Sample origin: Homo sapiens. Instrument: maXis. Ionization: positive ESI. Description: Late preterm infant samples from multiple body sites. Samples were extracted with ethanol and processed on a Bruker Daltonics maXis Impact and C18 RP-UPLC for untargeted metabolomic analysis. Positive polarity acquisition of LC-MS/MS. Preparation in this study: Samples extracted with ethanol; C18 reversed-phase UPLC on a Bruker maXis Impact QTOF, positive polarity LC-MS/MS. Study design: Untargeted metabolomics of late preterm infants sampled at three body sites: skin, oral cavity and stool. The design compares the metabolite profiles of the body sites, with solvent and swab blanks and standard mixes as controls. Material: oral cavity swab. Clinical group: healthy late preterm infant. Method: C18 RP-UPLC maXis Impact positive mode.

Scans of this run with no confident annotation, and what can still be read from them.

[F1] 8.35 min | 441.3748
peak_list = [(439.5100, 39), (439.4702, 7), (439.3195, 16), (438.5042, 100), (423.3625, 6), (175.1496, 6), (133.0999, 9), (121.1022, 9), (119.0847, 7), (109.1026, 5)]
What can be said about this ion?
Ion formula C30H49O2+; adduct and structure open. This scan alone may not settle the call. Some main peaks are unassigned, so the spectrum may be mixed.

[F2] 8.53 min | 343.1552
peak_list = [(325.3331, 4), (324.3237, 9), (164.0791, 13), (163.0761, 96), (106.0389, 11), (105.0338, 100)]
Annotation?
Tentatively Di(propylene glycol) dibenzoate, CC(COCC(C)OC(=O)c1ccccc1)OC(=O)c1ccccc1 (C20H22O5, [M+H]+). Confidence 0.61.
Candidates for C20H22O5 [M+H]+, with the chance of each: Di(propylene glycol) dibenzoate, CC(COCC(C)OC(=O)c1ccccc1)OC(=O)c1ccccc1: 0.61 | 2-(2-benzoyloxypropoxy)propyl benzoate, CC(COC(=O)c1ccccc1)OCC(C)OC(=O)c1ccccc1: 0.11 | 3-(3-benzoyloxypropoxy)propyl benzoate, O=C(OCCCOCCCOC(=O)c1ccccc1)c1ccccc1: 0.10 | 2-(1-benzoyloxypropan-2-yloxy)propyl benzoate, CC(COC(=O)c1ccccc1)OC(C)COC(=O)c1ccccc1: 0.09 | not listed: 0.09

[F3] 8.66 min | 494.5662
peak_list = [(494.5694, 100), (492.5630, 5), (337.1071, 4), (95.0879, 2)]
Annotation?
Ion formula C34H72N+; adduct and structure open. This scan alone may not settle the call.

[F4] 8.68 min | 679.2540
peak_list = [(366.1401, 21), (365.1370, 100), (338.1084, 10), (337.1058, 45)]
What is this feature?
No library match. Ranked ion formulas (unconfirmed): C40H39O10+, score 0.14.

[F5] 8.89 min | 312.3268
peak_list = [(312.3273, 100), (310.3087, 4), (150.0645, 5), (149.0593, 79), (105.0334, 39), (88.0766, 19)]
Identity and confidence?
Ion formula C20H42NO+; adduct and structure open. This scan alone may not settle the call.

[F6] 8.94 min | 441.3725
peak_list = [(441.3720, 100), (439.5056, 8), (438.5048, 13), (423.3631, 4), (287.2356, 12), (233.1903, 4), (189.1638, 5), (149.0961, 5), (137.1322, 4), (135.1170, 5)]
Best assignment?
Ion formula C30H49O2+; adduct and structure open. Likely class: Prenol lipids. Confidence 1.00.

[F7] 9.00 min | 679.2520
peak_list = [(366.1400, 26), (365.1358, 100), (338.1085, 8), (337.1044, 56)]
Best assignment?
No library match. Ranked ion formulas (unconfirmed): C40H39O10+, score 0.13.

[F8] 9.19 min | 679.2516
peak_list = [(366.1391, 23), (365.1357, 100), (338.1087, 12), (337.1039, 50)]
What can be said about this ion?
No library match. Ranked ion formulas (unconfirmed): C40H39O10+, score 0.12.

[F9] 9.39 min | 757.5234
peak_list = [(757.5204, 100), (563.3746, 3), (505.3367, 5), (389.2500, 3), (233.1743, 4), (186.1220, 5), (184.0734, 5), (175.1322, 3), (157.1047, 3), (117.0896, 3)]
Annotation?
Ion formula probably C42H75N2NaO6P+. Another ion of the same compound would help confirm this. Confidence 0.87.

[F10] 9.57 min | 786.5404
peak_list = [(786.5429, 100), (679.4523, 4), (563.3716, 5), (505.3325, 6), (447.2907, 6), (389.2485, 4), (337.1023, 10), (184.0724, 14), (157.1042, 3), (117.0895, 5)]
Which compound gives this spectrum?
Ion formula probably C44H78NNaO7P+. Another ion of the same compound would help confirm this.

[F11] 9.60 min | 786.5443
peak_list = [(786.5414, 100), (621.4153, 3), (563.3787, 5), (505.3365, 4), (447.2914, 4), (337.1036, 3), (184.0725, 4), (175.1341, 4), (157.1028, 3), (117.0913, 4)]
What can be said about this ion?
Ion formula probably C44H78NNaO7P+. Another ion of the same compound would help confirm this. Confidence 0.79.

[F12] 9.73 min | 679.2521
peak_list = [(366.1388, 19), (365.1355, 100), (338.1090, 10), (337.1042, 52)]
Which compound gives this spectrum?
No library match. Ranked ion formulas (unconfirmed): C40H39O10+, score 0.15.

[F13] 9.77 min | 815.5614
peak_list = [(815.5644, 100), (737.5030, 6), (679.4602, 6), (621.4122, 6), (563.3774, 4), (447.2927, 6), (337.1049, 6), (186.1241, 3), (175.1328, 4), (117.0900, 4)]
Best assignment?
Ion formula probably C46H81NaO8P+. Another ion of the same compound would help confirm this. Confidence 0.53.

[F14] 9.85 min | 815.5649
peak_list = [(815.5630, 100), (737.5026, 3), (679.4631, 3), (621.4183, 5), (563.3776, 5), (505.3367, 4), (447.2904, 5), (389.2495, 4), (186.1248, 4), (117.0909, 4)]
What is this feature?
Ion formula probably C46H81NaO8P+. Another ion of the same compound would help confirm this. Confidence 0.69.

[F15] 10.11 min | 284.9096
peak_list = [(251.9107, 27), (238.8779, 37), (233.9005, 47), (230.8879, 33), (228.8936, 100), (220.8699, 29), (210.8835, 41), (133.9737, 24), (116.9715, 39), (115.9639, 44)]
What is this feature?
Likely inorganic or metal-containing ion. Confidence 0.80.

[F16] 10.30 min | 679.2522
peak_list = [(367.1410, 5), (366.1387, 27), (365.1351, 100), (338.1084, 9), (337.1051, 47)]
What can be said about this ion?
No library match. Ranked ion formulas (unconfirmed): C40H39O10+, score 0.18.

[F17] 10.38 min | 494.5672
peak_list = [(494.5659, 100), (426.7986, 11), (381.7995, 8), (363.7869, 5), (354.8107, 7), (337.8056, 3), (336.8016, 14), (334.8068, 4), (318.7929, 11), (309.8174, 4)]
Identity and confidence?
Likely inorganic or metal-containing ion. Confidence 0.80.

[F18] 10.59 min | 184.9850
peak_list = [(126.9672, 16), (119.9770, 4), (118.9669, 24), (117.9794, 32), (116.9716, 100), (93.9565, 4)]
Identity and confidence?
Likely inorganic or metal-containing ion. Confidence 0.80.

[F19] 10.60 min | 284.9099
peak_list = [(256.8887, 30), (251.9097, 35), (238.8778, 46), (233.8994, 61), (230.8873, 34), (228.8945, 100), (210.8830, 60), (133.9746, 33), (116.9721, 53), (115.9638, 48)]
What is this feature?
Likely inorganic or metal-containing ion. Confidence 0.80.

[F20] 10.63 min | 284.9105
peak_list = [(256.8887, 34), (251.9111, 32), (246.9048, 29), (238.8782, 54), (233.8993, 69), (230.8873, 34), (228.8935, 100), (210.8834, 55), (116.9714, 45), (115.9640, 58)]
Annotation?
Likely inorganic or metal-containing ion. Confidence 0.80.

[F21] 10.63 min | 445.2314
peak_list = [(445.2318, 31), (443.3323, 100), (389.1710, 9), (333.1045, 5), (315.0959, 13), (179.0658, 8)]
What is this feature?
Ion formula C20H39NaO7P+; adduct and structure open. Another ion of the same compound would help confirm this. Some main peaks are unassigned, so the spectrum may be mixed.

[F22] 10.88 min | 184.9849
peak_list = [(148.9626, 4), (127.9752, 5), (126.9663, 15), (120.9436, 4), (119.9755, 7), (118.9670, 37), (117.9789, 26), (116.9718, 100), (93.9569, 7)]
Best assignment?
Likely inorganic or metal-containing ion. Confidence 0.80.

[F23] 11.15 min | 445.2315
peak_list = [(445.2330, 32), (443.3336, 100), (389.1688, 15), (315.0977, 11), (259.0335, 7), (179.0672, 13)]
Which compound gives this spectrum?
Assigned ions: 389.1688 C16H31NaO7P+, 315.0977 C12H21NaO6P+, 259.0335 C8H13NaO6P+, 179.0672 C8H12NaO3+. Ion formula probably C20H39NaO7P+. Some main peaks are unassigned, so the spectrum may be mixed.

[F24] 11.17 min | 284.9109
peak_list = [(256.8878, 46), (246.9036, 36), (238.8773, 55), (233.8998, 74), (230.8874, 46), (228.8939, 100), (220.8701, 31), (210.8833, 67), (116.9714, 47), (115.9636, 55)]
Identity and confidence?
Likely inorganic or metal-containing ion. Confidence 0.80.

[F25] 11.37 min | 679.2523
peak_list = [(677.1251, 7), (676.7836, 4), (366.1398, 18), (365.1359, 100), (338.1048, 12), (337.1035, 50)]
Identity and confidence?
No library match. Ranked ion formulas (unconfirmed): C33H44O13P+, score 0.15.

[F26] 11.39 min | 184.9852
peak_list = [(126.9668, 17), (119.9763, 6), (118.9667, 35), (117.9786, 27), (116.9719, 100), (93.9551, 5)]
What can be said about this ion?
Likely inorganic or metal-containing ion. Confidence 0.80.

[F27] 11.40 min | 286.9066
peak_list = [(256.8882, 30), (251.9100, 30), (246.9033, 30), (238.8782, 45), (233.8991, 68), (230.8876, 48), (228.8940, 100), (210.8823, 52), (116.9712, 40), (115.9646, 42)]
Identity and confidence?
Likely inorganic or metal-containing ion. Confidence 0.80.

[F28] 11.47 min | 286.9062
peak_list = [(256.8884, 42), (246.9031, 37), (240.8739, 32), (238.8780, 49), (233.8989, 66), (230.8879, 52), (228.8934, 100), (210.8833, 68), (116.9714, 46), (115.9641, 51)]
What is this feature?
Likely inorganic or metal-containing ion. Confidence 0.80.

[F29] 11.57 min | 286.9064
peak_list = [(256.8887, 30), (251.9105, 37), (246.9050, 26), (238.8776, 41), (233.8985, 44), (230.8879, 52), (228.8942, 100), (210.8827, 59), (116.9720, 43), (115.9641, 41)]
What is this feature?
Likely inorganic or metal-containing ion. Confidence 0.80.

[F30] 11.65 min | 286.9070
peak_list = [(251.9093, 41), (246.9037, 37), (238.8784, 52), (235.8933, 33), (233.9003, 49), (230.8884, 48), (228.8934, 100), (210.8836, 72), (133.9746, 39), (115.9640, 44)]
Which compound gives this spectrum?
Likely inorganic or metal-containing ion. Confidence 0.80.

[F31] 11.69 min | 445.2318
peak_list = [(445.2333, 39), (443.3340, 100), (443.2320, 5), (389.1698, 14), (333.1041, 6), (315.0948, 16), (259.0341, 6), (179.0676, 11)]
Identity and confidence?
Ion formula probably C20H39NaO7P+.

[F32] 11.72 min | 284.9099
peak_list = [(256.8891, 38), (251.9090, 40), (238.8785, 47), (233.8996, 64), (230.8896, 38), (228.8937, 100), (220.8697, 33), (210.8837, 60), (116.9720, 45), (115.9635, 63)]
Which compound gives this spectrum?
Likely inorganic or metal-containing ion. Confidence 0.80.

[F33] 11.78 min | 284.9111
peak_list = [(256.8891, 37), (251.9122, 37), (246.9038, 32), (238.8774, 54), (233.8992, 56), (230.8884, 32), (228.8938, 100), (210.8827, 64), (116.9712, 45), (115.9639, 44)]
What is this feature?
Likely inorganic or metal-containing ion. Confidence 0.80.

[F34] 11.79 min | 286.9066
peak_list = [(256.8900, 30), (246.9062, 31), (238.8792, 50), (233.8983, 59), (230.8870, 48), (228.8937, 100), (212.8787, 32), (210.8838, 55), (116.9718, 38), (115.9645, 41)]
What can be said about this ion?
Likely inorganic or metal-containing ion. Confidence 0.80.
